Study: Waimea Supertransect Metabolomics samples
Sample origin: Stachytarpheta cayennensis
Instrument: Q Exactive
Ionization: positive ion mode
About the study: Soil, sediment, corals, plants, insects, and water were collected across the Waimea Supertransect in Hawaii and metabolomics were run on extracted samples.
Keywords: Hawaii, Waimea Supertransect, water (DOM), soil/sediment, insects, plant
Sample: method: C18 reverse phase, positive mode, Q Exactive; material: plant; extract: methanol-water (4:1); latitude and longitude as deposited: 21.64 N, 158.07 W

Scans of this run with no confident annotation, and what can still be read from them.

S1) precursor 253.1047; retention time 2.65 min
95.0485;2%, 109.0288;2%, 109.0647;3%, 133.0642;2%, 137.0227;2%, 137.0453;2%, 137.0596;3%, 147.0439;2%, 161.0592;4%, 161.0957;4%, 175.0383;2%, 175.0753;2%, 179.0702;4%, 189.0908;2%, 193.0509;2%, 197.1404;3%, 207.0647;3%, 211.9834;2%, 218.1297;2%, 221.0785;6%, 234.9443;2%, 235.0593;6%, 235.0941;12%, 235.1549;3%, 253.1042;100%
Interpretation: Tentative composition C11H18NaO5+. Estimated probability 0.70.
Fragment ions: m/z 253.1042 C11H18NaO5+ (precursor); m/z 235.0941 C11H16NaO4+ loss of H2O; m/z 221.0785 C10H14NaO4+ loss of CH4O; m/z 179.0702 C10H11O3+ loss of CH7NaO2; m/z 175.0753 C11H11O2+ loss of H7NaO3; m/z 161.0957 C11H13O+ loss of H5NaO4; m/z 161.0592 C10H9O2+ loss of CH9NaO3; m/z 147.0439 C9H7O2+; m/z 137.0596 C8H9O2+; m/z 137.0453 C4H9O5+; m/z 137.0227 C7H5O3+; m/z 133.0642 C9H9O+; m/z 109.0647 C7H9O+; m/z 109.0288 C6H5O2+; m/z 95.0485 C6H7O+

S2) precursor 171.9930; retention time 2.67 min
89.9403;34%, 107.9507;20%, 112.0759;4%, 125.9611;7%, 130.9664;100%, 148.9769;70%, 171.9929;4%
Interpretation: Likely inorganic or metal-containing ion. Estimated probability 0.80.

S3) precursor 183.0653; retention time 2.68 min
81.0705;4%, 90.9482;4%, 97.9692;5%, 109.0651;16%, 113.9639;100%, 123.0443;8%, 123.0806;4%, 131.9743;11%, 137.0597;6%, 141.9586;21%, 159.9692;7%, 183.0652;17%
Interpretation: Likely formula C9H10O4 ([M+H]+, ion C9H11O4+). Some main peaks are unassigned, so the spectrum may be mixed.

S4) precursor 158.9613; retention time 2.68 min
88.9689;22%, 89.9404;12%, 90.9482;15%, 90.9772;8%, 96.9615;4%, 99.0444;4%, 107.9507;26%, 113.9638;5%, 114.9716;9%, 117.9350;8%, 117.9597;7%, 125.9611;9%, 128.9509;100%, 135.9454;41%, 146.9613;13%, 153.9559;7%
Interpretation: Likely inorganic or metal-containing ion. Estimated probability 0.80.

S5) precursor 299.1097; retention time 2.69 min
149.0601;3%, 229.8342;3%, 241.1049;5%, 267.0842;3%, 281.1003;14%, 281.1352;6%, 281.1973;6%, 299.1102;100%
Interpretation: Likely formula C12H20O7 ([M+Na]+, ion C12H20NaO7+). Estimated probability 0.70.
Fragment ions: m/z 299.1102 C12H20NaO7+ (precursor); m/z 281.1003 C12H18NaO6+ loss of H2O; m/z 267.0842 C11H16NaO6+ loss of CH4O; m/z 241.1049 C10H18NaO5+ loss of C2H2O2; m/z 149.0601 C9H9O2+

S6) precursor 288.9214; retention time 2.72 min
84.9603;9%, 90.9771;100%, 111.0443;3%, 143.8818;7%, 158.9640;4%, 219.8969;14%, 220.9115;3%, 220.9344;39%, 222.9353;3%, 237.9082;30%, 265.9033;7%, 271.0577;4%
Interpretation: Likely inorganic or metal-containing ion. Estimated probability 0.80.

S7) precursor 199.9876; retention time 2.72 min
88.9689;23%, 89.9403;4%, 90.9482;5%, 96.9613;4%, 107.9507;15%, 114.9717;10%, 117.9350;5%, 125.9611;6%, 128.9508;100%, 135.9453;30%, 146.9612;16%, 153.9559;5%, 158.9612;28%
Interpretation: Likely inorganic or metal-containing ion. Estimated probability 0.80.

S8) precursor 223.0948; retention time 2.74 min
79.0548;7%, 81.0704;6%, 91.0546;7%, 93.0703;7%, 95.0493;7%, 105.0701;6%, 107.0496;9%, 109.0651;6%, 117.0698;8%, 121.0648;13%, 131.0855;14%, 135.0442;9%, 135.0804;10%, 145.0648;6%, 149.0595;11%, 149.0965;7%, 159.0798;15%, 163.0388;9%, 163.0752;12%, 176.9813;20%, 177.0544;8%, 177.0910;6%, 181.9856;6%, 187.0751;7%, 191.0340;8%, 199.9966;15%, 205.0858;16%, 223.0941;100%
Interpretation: Neutral losses: H2O to 205.0858, C2H6O to 177.0544, C2H4O2 to 163.0752, CH2O2 + H2O to 159.0798. Low-mass fragments fit 131.0855 C10H11+, 117.0698 C9H9+, 105.0701 C8H9+, 93.0703 C7H9+, 81.0704 C6H9+, 79.0548 C6H7+.

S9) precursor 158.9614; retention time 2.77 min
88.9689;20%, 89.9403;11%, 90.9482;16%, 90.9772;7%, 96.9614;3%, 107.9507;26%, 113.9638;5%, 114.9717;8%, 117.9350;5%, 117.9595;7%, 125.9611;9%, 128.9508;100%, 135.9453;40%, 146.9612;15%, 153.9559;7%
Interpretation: Likely inorganic or metal-containing ion. Estimated probability 0.80.

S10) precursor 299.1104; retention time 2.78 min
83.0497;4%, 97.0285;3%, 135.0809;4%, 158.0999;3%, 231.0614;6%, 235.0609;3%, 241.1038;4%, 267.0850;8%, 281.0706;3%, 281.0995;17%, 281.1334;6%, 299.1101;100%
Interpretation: Likely formula C12H20O7 ([M+Na]+, ion C12H20NaO7+). Estimated probability 0.86.
Fragment ions: m/z 299.1101 C12H20NaO7+ (precursor); m/z 281.0995 C12H18NaO6+ loss of H2O; m/z 267.0850 C11H16NaO6+ loss of CH4O; m/z 241.1038 C10H18NaO5+ loss of C2H2O2; m/z 135.0809 C9H11O+; m/z 97.0285 C5H5O2+; m/z 83.0497 C5H7O+

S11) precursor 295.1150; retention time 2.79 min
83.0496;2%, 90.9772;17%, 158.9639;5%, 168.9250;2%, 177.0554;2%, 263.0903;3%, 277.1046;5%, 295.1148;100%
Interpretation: Tentative composition C11H15N6O4+. This scan alone may not settle the call.

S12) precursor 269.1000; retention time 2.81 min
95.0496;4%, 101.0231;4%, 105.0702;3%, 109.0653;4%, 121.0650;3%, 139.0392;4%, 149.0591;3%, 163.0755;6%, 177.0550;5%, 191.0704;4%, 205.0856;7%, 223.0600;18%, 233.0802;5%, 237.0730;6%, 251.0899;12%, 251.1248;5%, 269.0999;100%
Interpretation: Neutral losses: H2O to 251.0899, 2 H2O to 233.0802, CH2O2 + H2O to 205.0856. Low-mass fragments fit 109.0653 C7H9O+, 105.0702 C8H9+, 101.0231 C4H5O3+, 95.0496 C6H7O+.

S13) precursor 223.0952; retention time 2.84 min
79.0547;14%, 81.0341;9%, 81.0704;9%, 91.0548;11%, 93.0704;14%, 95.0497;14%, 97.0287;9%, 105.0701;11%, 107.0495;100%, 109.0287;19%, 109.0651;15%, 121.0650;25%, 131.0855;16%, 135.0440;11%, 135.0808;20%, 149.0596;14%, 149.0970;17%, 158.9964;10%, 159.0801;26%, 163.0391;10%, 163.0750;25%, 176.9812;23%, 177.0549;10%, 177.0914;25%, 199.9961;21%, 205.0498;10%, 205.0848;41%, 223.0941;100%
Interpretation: Neutral losses: H2O to 205.0848, CH2O2 to 177.0914, C2H4O2 to 163.0750, CH2O2 + H2O to 159.0801. Low-mass fragments fit 135.0808 C9H11O+, 131.0855 C10H11+, 109.0651 C7H9O+, 109.0287 C6H5O2+, 107.0495 C7H7O+, 105.0701 C8H9+, 97.0287 C5H5O2+, 95.0497 C6H7O+, 93.0704 C7H9+, 91.0548 C7H7+, 81.0704 C6H9+, 81.0341 C5H5O+, 79.0547 C6H7+.

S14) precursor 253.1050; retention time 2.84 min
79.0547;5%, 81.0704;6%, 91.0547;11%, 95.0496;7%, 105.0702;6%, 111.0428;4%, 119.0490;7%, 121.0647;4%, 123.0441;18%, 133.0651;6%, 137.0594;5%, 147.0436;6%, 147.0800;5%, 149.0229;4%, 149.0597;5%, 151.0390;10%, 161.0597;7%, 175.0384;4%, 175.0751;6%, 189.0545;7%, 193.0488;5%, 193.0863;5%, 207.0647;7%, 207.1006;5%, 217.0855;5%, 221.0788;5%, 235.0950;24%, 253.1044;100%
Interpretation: Candidate ion formulas, none certain: C7H18N4O4P+ (100% of fragment height). Neutral losses: H2O to 235.0950, CH4O to 221.0788, CH2O2 to 207.1006, C2H6O to 207.0647. Low-mass fragments fit 95.0496 C6H7O+, 91.0547 C7H7+, 81.0704 C6H9+, 79.0547 C6H7+.

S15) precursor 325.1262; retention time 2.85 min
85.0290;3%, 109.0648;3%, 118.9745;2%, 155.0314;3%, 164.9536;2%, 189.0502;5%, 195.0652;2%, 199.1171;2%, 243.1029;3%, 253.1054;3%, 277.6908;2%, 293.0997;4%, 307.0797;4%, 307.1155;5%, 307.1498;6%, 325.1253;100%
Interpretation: Tentative composition C14H22NaO7+. This scan alone may not settle the call. Estimated probability 0.67.
Fragment ions: m/z 325.1253 C14H22NaO7+ (precursor); m/z 307.1155 C14H20NaO6+ loss of H2O; m/z 293.0997 C13H18NaO6+ loss of CH4O; m/z 253.1054 C11H18NaO5+ loss of C3H4O2; m/z 195.0652 C10H11O4+; m/z 155.0314 C5H8NaO4+; m/z 118.9745 C4NaO3+; m/z 109.0648 C7H9O+; m/z 85.0290 C4H5O2+
